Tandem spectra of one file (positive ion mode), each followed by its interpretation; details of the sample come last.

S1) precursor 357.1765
70.0654	71 <C4H8N+>,
72.0811	22 <C4H10N+>,
84.0444	18 <C4H6NO+>,
84.0808	33 <C5H10N+>,
86.0965	62 <C5H12N+>,
87.0553	30 <C3H7N2O+>,
110.0715	15 <C5H8N3+>,
127.0868	26 <C6H11N2O+>,
129.1024	45 <C6H13N2O+>,
133.0610	100 <C4H9N2O3+>,
156.0769	17 <C6H10N3O2+>,
156.1018	17 <C8H14NO2+>,
184.0971	14 <C9H14NO3+ loss of C6H11N3O3>,
197.1289	30 <C10H17N2O2+ loss of C5H8N2O4>
What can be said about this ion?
Likely formula C15H24N4O6 ([M+H]+, ion C15H25N4O6+). Observed at 75 s.

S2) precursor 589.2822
60.0448	9 <C2H6NO+>,
70.0654	45 <C4H8N+>,
72.0810	13 <C4H10N+>,
74.0604	4 <C3H8NO+>,
105.0660	9 <C3H9N2O2+>,
129.1025	4,
187.1080	100 <C8H15N2O3+>,
188.1117	7,
229.1554	4,
268.0931	6 <C11H14N3O5+>,
286.1033	14 <C11H16N3O6+>,
304.1142	5 <C11H18N3O7+>,
357.1778	4,
385.1723	6 <C16H25N4O7+>
Identity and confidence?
Likely formula C24H40N6O11 ([M+H]+, ion C24H41N6O11+). Class: Carboxylic acids and derivatives. Observed at 46 s.

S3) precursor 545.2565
70.0654	76 <C4H8N+>,
71.0687	3,
72.0810	2,
84.0808	4 <C5H10N+>,
86.0965	43 <C5H12N+>,
116.0708	3,
129.1025	8 <C6H13N2O+>,
133.0611	6 <C4H9N2O3+>,
157.0607	3,
185.0925	3,
213.0875	14 <C9H13N2O4+>,
215.1391	4,
230.1135	100 <C9H16N3O4+>,
231.1172	10
Identity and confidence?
Tentative composition C22H37N6O10+. Observed at 64 s.

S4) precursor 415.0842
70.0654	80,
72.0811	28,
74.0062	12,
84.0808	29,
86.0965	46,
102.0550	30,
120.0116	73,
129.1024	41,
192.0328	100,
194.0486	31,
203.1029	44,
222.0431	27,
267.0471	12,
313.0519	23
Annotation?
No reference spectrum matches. Candidate ion formulas, none certain: C16H20ClN4O5S+ (100% of fragment height). Fragments with one fitting formula: 129.1024 C6H13N2O+, 102.0550 C4H8NO2+, 86.0965 C5H12N+, 84.0808 C5H10N+, 72.0811 C4H10N+, 70.0654 C4H8N+. Commonly read as 86.0965 (leucine or isoleucine immonium), 84.0808 (lysine or pipecolate immonium), 70.0654 (proline immonium), though other structures fit. Observed at 45 s.

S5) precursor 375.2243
70.0654	21 <C4H8N+>,
72.0811	100 <C4H10N+>,
84.0444	11 <C4H6NO+>,
84.0809	7 <C5H10N+>,
86.0965	80 <C5H12N+>,
102.0550	13 <C4H8NO2+>,
129.1025	21 <C6H13N2O+>,
171.1129	18 <C8H15N2O2+>,
199.1809	11 <C11H23N2O+ loss of C5H8N2O5>,
205.1186	12 <C8H17N2O4+ loss of C8H14N2O2>,
217.0818	16 <C8H13N2O5+ loss of C8H18N2O>,
225.1599	8 <C12H21N2O2+ loss of C4H10N2O4>,
245.0769	12 <C9H13N2O6+ loss of C7H18N2>,
270.1813	8 <C13H24N3O3+ loss of C3H7NO3>
Which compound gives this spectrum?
Likely formula C16H30N4O6 ([M+H]+, ion C16H31N4O6+). Observed at 64 s.

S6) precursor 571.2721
55.0548	4 <C4H7+>,
70.0654	60 <C4H8N+>,
72.0810	73 <C4H10N+>,
74.0603	8 <C3H8NO+>,
84.0810	3,
185.0564	5,
187.1081	100 <C8H15N2O3+>,
188.1115	10,
240.0984	6 <C10H14N3O4+>,
258.1088	4,
268.0927	21 <C11H14N3O5+>,
286.1030	14 <C11H16N3O6+>,
339.1671	4,
367.1607	9
Annotation?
Tentative composition C24H39N6O10+. Observed at 71 s.

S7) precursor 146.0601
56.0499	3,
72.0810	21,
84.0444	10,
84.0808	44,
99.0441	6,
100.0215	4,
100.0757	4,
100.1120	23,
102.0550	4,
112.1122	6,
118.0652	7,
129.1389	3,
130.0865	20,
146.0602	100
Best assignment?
The ion is C9H8NO+. This scan alone may not settle the call. Observed at 73 s.

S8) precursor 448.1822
70.0654	72 <C4H8N+>,
72.0810	39 <C4H10N+>,
84.0445	35 <C4H6NO+>,
84.0809	36 <C5H10N+>,
86.0965	89 <C5H12N+>,
129.1025	45 <C6H13N2O+>,
130.0502	73 <C5H8NO3+>,
130.0654	47 <C9H8N+>,
147.0766	100 <C5H11N2O3+>,
159.0916	98 <C10H11N2+>,
170.0602	97 <C11H8NO+>,
225.1207	32,
285.0870	33 <C15H13N2O4+ loss of C5H13N3O3>,
322.1744	44
Annotation?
Tentatively NC(=O)CCC(NC(=O)C(CC(=O)O)NC(=O)C(N)Cc1c[nH]c2ccccc12)C(=O)O or a related isomer (C20H25N5O7, [M+H]+). Class: Polypeptides. Observed at 52 s.
Chance of each structure for C20H25N5O7 [M+H]+: 0.66 NC(=O)CCC(NC(=O)C(CC(=O)O)NC(=O)C(N)Cc1c[nH]c2ccccc12)C(=O)O; 0.34 other

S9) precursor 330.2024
70.0654	94 <C4H8N+>,
72.0810	29 <C4H10N+>,
84.0445	8 <C4H6NO+>,
84.0809	14 <C5H10N+>,
86.0965	64 <C5H12N+>,
116.0708	18 <C5H10NO2+>,
120.0658	16 <C4H10NO3+>,
129.1025	10 <C6H13N2O+>,
183.1132	8 <C9H15N2O2+ loss of C6H13NO3>,
183.1494	10 <C10H19N2O+ loss of C5H9NO4>,
185.1651	16 <C10H21N2O+ loss of C5H7NO4>,
211.1443	9 <C11H19N2O2+ loss of C4H9NO3>,
217.1183	100 <C9H17N2O4+ loss of C6H11NO>,
330.2023	12 <precursor>
What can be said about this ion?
Tentatively Ile-Pro-Thr, CCC(C)C(N)C(=O)N1CCCC1C(=O)NC(C(=O)O)C(C)O or a related isomer (C15H27N3O5, [M+H]+). Class: Carboxylic acids and derivatives. Observed at 50 s.
Chance of each structure for C15H27N3O5 [M+H]+: 0.58 Ile-Pro-Thr, CCC(C)C(N)C(=O)N1CCCC1C(=O)NC(C(=O)O)C(C)O; 0.12 Leu-Pro-Thr, CC(C)CC(N)C(=O)N1CCCC1C(=O)NC(C(=O)O)C(C)O; 0.30 other

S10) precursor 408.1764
70.0654	100 <C4H8N+>,
72.0810	9 <C4H10N+>,
84.0444	8 <C4H6NO+>,
84.0810	10 <C5H10N+>,
86.0965	17 <C5H12N+>,
120.0809	13 <C8H10N+>,
129.1024	13 <C6H13N2O+>,
136.0760	26 <C8H10NO+>,
148.0607	6 <C5H10NO4+>,
213.1235	7 <C10H17N2O3+ loss of C9H9NO4>,
233.1285	10 <C13H17N2O2+ loss of C6H9NO5>,
245.1132	69 <C10H17N2O5+ loss of C9H9NO2>,
246.1170	7,
261.1237	6 <C14H17N2O3+ loss of C5H9NO4>
Best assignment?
Likely Tyr-Pro-Glu, NC(Cc1ccc(O)cc1)C(=O)N1CCCC1C(=O)NC(CCC(=O)O)C(=O)O or a close isomer (C19H25N3O7, [M+H]+). Class: Polypeptides. Observed at 46 s.
Chance of each structure for C19H25N3O7 [M+H]+: 0.75 Tyr-Pro-Glu, NC(Cc1ccc(O)cc1)C(=O)N1CCCC1C(=O)NC(CCC(=O)O)C(=O)O; 0.25 other

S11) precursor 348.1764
70.0654	45 <C4H8N+>,
74.0603	85 <C3H8NO+>,
84.0445	24 <C4H6NO+>,
84.0809	27 <C5H10N+>,
86.0965	85 <C5H12N+>,
101.0711	22 <C4H9N2O+>,
116.0708	59 <C5H10NO2+>,
129.0661	45 <C5H9N2O2+>,
132.1021	42 <C6H14NO2+>,
157.0971	42 <C7H13N2O2+ loss of C7H13NO5>,
171.0765	84 <C7H11N2O3+ loss of C7H15NO4>,
189.0873	70 <C7H13N2O4+ loss of C7H13NO3>,
217.0818	100 <C8H13N2O5+ loss of C6H13NO2>,
247.1290	26 <C10H19N2O5+ loss of C4H7NO2>
Which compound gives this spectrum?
Tentatively Thr-Asp-Ile, CCC(C)C(NC(=O)C(CC(=O)O)NC(=O)C(N)C(C)O)C(=O)O or a related isomer (C14H25N3O7, [M+H]+). Class: Polypeptides. Observed at 57 s.
Chance of each structure for C14H25N3O7 [M+H]+: 0.29 Thr-Asp-Ile, CCC(C)C(NC(=O)C(CC(=O)O)NC(=O)C(N)C(C)O)C(=O)O; 0.10 Thr-Asp-Leu, CC(C)CC(NC(=O)C(CC(=O)O)NC(=O)C(N)C(C)O)C(=O)O; 0.61 other

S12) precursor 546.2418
70.0654	100 <C4H8N+>,
72.0811	24 <C4H10N+>,
86.0966	8 <C5H12N+>,
102.0550	5 <C4H8NO2+>,
116.0708	6 <C5H10NO2+>,
129.1026	7 <C6H13N2O+>,
185.0925	6 <C8H13N2O3+>,
203.1031	83 <C8H15N2O4+>,
204.1065	6,
215.1389	14 <C10H19N2O3+>,
227.0658	7 <C9H11N2O5+>,
229.1548	7 <C11H21N2O3+>,
245.0764	8 <C9H13N2O6+>,
332.1449	6 <C13H22N3O7+>
What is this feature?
Likely formula C22H35N5O11 ([M+H]+, ion C22H36N5O11+). This scan alone may not settle the call. Observed at 44 s.
Chance of each structure for C22H35N5O11 [M+H]+: 0.10 CC(C)C(NC(=O)C(CCC(=O)O)NC(=O)C(N)CC(=O)O)C(=O)N1CCCC1C(=O)NC(CO)C(=O)O (in silico); 0.90 other

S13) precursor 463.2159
70.0654	23 <C4H8N+>,
72.0811	12 <C4H10N+>,
86.0965	16 <C5H12N+>,
110.0715	13 <C5H8N3+>,
152.0321	13 <C5H7NNaO3+>,
170.0425	21 <C5H9NNaO4+>,
188.0710	57 <C11H10NO2+>,
205.0975	11 <C11H13N2O2+>,
277.0269	14,
320.1577	20 <C14H23N3NaO4+ loss of C6H9NO3>,
348.1538	20 <C15H23N3NaO5+ loss of C5H9NO2>,
366.1635	50 <C15H25N3NaO6+ loss of C5H7NO>,
367.1669	13,
463.2161	100 <precursor>
Annotation?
Likely formula C20H32N4O7 ([M+Na]+, ion C20H32N4NaO7+). This ion alone may not settle the call. Observed at 59 s.

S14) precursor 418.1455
70.0655	40 <C4H8N+>,
72.0811	14 <C4H10N+>,
74.0603	7 <C3H8NO+>,
84.0445	56 <C4H6NO+>,
84.0809	24 <C5H10N+>,
86.0965	40 <C5H12N+>,
102.0550	100 <C4H8NO2+>,
110.0715	7 <C5H8N3+>,
129.1024	14 <C6H13N2O+>,
130.0502	42 <C5H8NO3+>,
143.1179	15 <C7H15N2O+>,
148.0607	62 <C5H10NO4+>,
247.1108	8,
259.0927	7 <C10H15N2O6+ loss of C6H9NO4>
Annotation?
Tentative composition C16H24N3O10+. Observed at 48 s.

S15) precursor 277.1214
70.0654	14 <C4H8N+>,
72.0811	6 <C4H10N+>,
74.0061	3,
84.0809	5 <C5H10N+ loss of C6H11NO4S>,
86.0965	30 <C5H12N+ loss of C6H9NO4S>,
100.0215	60 <C4H6NS+ loss of C7H15NO4>,
118.0321	6 <C4H8NOS+ loss of C7H13NO3>,
129.1024	3,
132.1021	24 <C6H14NO2+ loss of C5H7NO2S>,
136.0761	4 <C8H10NO+ loss of C3H11NO3S>,
146.0272	100 <C5H8NO2S+ loss of C6H13NO2>,
147.0307	7,
158.0272	3,
277.1208	10 <precursor>
What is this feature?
Likely formula C11H20N2O4S ([M+H]+, ion C11H21N2O4S+). Class: Carboxylic acids and derivatives. Observed at 56 s.

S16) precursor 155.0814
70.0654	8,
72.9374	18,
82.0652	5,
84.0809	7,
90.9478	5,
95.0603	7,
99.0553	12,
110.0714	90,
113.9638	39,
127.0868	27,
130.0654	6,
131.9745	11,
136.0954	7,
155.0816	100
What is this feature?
Tentative composition C7H11N2O2+. May be an in-source fragment. Observed at 63 s.

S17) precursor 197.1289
69.0702	5 <C5H9+ loss of C5H8N2O2>,
70.0655	9 <C4H8N+ loss of C6H9NO2>,
72.0810	6 <C4H10N+ loss of C6H7NO2>,
83.0605	38 <C4H7N2+ loss of C6H10O2>,
84.0445	29 <C4H6NO+ loss of C6H11NO>,
86.0965	28 <C5H12N+ loss of C5H5NO2>,
105.0700	11 <C8H9+ loss of C2H8N2O2>,
125.0712	4 <C6H9N2O+ loss of C4H8O>,
129.0661	8 <C5H9N2O2+ loss of C5H8>,
152.1069	4 <C9H14NO+ loss of CH3NO>,
153.1021	7 <C8H13N2O+ loss of C2H4O>,
179.1180	3 <C10H15N2O+ loss of H2O>,
181.0974	3 <C9H13N2O2+ loss of CH4>,
197.1289	100 <precursor>
Which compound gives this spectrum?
Tentative composition C10H17N2O2+. Observed at 69 s.

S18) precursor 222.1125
70.0654	3,
72.0810	2,
86.0964	3,
119.0731	5,
120.0809	14 <C8H10N+ loss of C4H6O3>,
158.0964	21 <C11H12N+ loss of CH2O2 + H2O>,
176.1071	100 <C11H14NO+ loss of CH2O2>,
177.1103	12,
222.1124	6 <precursor>
What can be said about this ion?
[M+H]+ of C12H15NO3; best candidate, uncertain: 2-(2-oxopropylamino)-3-phenylpropanoic acid, CC(=O)CNC(Cc1ccccc1)C(=O)O. Observed at 41 s.
Chance of each structure for C12H15NO3 [M+H]+: 0.54 2-(2-oxopropylamino)-3-phenylpropanoic acid, CC(=O)CNC(Cc1ccccc1)C(=O)O; 0.46 other

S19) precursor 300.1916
70.0654	100 <C4H8N+>,
71.0688	5,
72.0810	6 <C4H10N+>,
84.0809	12 <C5H10N+>,
86.0965	29 <C5H12N+>,
126.0916	4 <C7H12NO+ loss of C7H14N2O3>,
129.1024	8 <C6H13N2O+ loss of C8H13NO3>,
154.0863	6 <C8H12NO2+ loss of C6H14N2O2>,
183.1495	49 <C10H19N2O+ loss of C4H7NO3>,
184.1529	6,
187.1080	21 <C8H15N2O3+ loss of C6H11NO>,
203.1392	5 <C9H19N2O3+ loss of C5H7NO>,
211.1443	16 <C11H19N2O2+ loss of C3H7NO2>,
300.1916	7 <precursor>
Which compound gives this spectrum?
Likely formula C14H25N3O4 ([M+H]+, ion C14H26N3O4+). Observed at 37 s.
Chance of each structure for C14H25N3O4 [M+H]+: 0.16 Ile-Pro-Ala, CCC(C)C(N)C(=O)N1CCCC1C(=O)NC(C)C(=O)O; 0.11 Leu-Pro-Ala, CC(C)CC(N)C(=O)N1CCCC1C(=O)NC(C)C(=O)O; 0.73 other

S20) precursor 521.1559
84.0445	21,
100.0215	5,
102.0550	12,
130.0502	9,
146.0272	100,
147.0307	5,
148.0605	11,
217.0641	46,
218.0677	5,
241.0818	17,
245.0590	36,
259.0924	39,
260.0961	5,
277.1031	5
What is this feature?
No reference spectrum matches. No confident formula. Fragments with one fitting formula: 148.0605 C5H10NO4+, 130.0502 C5H8NO3+, 102.0550 C4H8NO2+, 84.0445 C4H6NO+. Commonly read as 84.0445 (glutamate or glutamine fragment), though other structures fit. Observed at 45 s.

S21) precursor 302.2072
70.0654	15 <C4H8N+>,
72.0810	35 <C4H10N+>,
84.0809	17 <C5H10N+>,
86.0965	100 <C5H12N+>,
87.0998	5,
128.1072	20 <C7H14NO+ loss of C7H14N2O3>,
129.1025	11 <C6H13N2O+ loss of C8H15NO3>,
130.0865	10 <C6H12NO2+ loss of C8H16N2O2>,
147.1130	9 <C6H15N2O2+ loss of C8H13NO2>,
185.1651	47 <C10H21N2O+ loss of C4H7NO3>,
186.1685	5,
189.1236	9 <C8H17N2O3+ loss of C6H11NO>,
213.1600	15 <C11H21N2O2+ loss of C3H7NO2>,
215.0848	13
Best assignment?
Tentatively Ile-Val-Ala, CCC(C)C(N)C(=O)NC(C(=O)NC(C)C(=O)O)C(C)C or a related isomer (C14H27N3O4, [M+H]+). Observed at 44 s.
Chance of each structure for C14H27N3O4 [M+H]+: 0.23 Ile-Val-Ala, CCC(C)C(N)C(=O)NC(C(=O)NC(C)C(=O)O)C(C)C; 0.04 Val-Ile-Ala, CCC(C)C(NC(=O)C(N)C(C)C)C(=O)NC(C)C(=O)O; 0.03 Leu-Val-Ala, CC(C)CC(N)C(=O)NC(C(=O)NC(C)C(=O)O)C(C)C; 0.70 other

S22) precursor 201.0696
82.0651	7 <C5H8N+ loss of C3H5NO2S>,
86.0965	18 <C5H12N+ loss of C3HNO2S>,
108.0444	17 <C6H6NO+ loss of C2H7NOS>,
115.9797	6 <C3H2NO2S+ loss of C5H11N>,
125.0712	100 <C6H9N2O+ loss of C2H4OS>,
126.0744	7,
128.1436	6,
131.9746	24,
132.9698	5,
159.9693	10,
177.9799	9,
183.0588	20 <C8H11N2OS+ loss of H2O>,
184.0430	8 <C8H10NO2S+ loss of NH3>,
201.0696	45 <precursor>
Which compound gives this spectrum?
Tentative composition C8H13N2O2S+. The call may need more than this one scan. Observed at 83 s.

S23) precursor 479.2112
70.0654	16 <C4H8N+>,
72.0810	8 <C4H10N+>,
86.0964	7 <C5H12N+>,
110.0714	4 <C5H8N3+>,
129.1025	9 <C6H13N2O+>,
138.0528	6 <C5H9NNaO2+>,
154.0838	7 <C6H13NNaO2+>,
188.0707	6 <C11H10NO2+>,
203.1033	4 <C8H15N2O4+>,
250.1165	5 <C10H17N3NaO3+>,
251.1002	100 <C10H16N2NaO4+>,
251.1364	46 <C11H20N2NaO3+>,
252.1037	13,
252.1403	5
What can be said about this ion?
Tentatively Pyroglutamylvaline, CC(C)C(NC(=O)C1CCC(=O)N1)C(=O)O or a related isomer (C10H16N2O4, [2M+Na]+). Class: Carboxylic acids and derivatives. This ion alone may not settle the call. Observed at 57 s.

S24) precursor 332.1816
55.0547	7 <C4H7+>,
70.0654	9 <C4H8N+>,
72.0810	100 <C4H10N+>,
84.0809	6 <C5H10N+>,
86.0965	17 <C5H12N+>,
102.0550	9 <C4H8NO2+>,
118.0863	13 <C5H12NO2+>,
155.0815	6 <C7H11N2O2+ loss of C7H15NO4>,
169.0972	19 <C8H13N2O2+ loss of C6H13NO4>,
173.0922	12 <C7H13N2O3+ loss of C7H13NO3>,
187.1080	29 <C8H15N2O3+ loss of C6H11NO3>,
201.0874	7 <C8H13N2O4+ loss of C6H13NO2>,
215.1026	28 <C9H15N2O4+ loss of C5H11NO2>,
233.1132	22 <C9H17N2O5+ loss of C5H9NO>
Which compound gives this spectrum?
Tentatively Val-Asp-Val, CC(C)C(N)C(=O)NC(CC(=O)O)C(=O)NC(C(=O)O)C(C)C or a related isomer (C14H25N3O6, [M+H]+). Observed at 65 s.
Chance of each structure for C14H25N3O6 [M+H]+: 0.61 Val-Asp-Val, CC(C)C(N)C(=O)NC(CC(=O)O)C(=O)NC(C(=O)O)C(C)C; 0.39 other

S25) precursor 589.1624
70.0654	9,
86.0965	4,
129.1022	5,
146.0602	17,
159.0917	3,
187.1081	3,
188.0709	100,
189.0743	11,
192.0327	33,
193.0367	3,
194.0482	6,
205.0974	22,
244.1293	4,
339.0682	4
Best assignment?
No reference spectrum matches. No confident formula. Fragments with one fitting formula: 129.1022 C6H13N2O+, 70.0654 C4H8N+. Observed at 61 s.

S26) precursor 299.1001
70.0654	100 <C4H8N+>,
72.0810	6 <C4H10N+>,
84.0808	9 <C5H10N+>,
86.0965	46 <C5H12N+>,
129.1025	5 <C6H13N2O+ loss of C5H7KO4>,
155.1180	13 <C8H15N2O+ loss of C3H5KO4>,
172.0969	7 <C8H14NO3+ loss of C3H6KNO2>,
173.1286	24 <C8H17N2O2+ loss of C3H3KO3>,
183.1495	36,
187.1079	14 <C8H15N2O3+ loss of C3H5KO2>,
201.1237	66 <C9H17N2O3+ loss of C2H3KO2>,
202.1272	6,
203.1391	6 <C9H19N2O3+ loss of C2HKO2>,
211.1442	16
Best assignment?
Tentative composition C11H20KN2O5+. This ion alone may not settle the call. Observed at 40 s.

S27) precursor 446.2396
70.0655	9 <C4H8N+>,
72.0810	7 <C4H10N+>,
84.0446	5 <C4H6NO+>,
84.0809	7 <C5H10N+>,
86.0965	15 <C5H12N+>,
129.1025	5 <C6H13N2O+>,
146.0603	19 <C9H8NO+>,
188.0709	100 <C11H10NO2+>,
189.0743	11,
197.1289	17 <C10H17N2O2+>,
205.0975	27 <C11H13N2O2+>,
206.1008	4,
225.1232	33 <C11H17N2O3+>,
242.1498	12 <C11H20N3O3+>
Best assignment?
Likely formula C22H31N5O5 ([M+H]+, ion C22H32N5O5+). Observed at 65 s.
Chance of each structure for C22H31N5O5 [M+H]+: 0.25 CC(C)CC(NC(=O)C(N)CCC(N)=O)C(=O)NC(Cc1c[nH]c2ccccc12)C(=O)O; 0.06 CCC(C)C(NC(=O)C(N)CCC(N)=O)C(=O)NC(Cc1c[nH]c2ccccc12)C(=O)O; 0.05 CC(C)CC(N)C(=O)NC(CCC(N)=O)C(=O)NC(Cc1c[nH]c2ccccc12)C(=O)O; 0.64 other

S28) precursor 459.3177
69.0702	4,
70.0654	62 <C4H8N+>,
71.0688	3,
72.0810	4 <C4H10N+>,
84.0809	3,
86.0965	100 <C5H12N+>,
87.0998	2,
116.0707	21 <C5H10NO2+>,
118.0862	3,
129.1024	3,
183.1494	4,
229.1546	75 <C11H21N2O3+>,
230.1582	11,
231.1702	41 <C11H23N2O3+>
Best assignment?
Tentative composition C22H43N4O6+. The call may need more than this one scan. Observed at 39 s.

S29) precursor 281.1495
55.0547	4,
70.0654	3,
72.0810	66 <C4H10N+>,
73.0844	3,
91.0542	3,
116.0707	7 <C5H10NO2+ loss of C9H11NO2>,
117.0740	3,
119.0493	4 <C8H7O+ loss of C6H14N2O3>,
120.0809	5 <C8H10N+ loss of C6H11NO4>,
136.0760	100 <C8H10NO+ loss of C6H11NO3>,
137.0793	12,
165.0547	3,
182.0814	10 <C9H12NO3+ loss of C5H9NO>,
281.1495	6 <precursor>
What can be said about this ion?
Tentatively Val-Tyr, CC(C)C(N)C(=O)NC(Cc1ccc(O)cc1)C(=O)O or a related isomer (C14H20N2O4, [M+H]+). Class: Carboxylic acids and derivatives. Observed at 37 s.
Chance of each structure for C14H20N2O4 [M+H]+: 0.22 Val-Tyr, CC(C)C(N)C(=O)NC(Cc1ccc(O)cc1)C(=O)O; 0.05 Tyrosyl-Valine, CC(C)C(NC(=O)C(N)Cc1ccc(O)cc1)C(=O)O; 0.73 other

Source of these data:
Organisms in the study include: Bacteroides vulgatus ATCC 8482, Bacteroides uniformis, Bacteroides salanitronis DSM 18170, Bacteroides massiliensis
Instrument: Q Exactive
Preparation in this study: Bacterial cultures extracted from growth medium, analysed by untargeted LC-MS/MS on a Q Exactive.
This injection: treatment: no bile acids (control); strain: G010509575 | Faecalibacterium Prausnitzii ATCC 27768; material: bacterial culture; time: 72 h
Title: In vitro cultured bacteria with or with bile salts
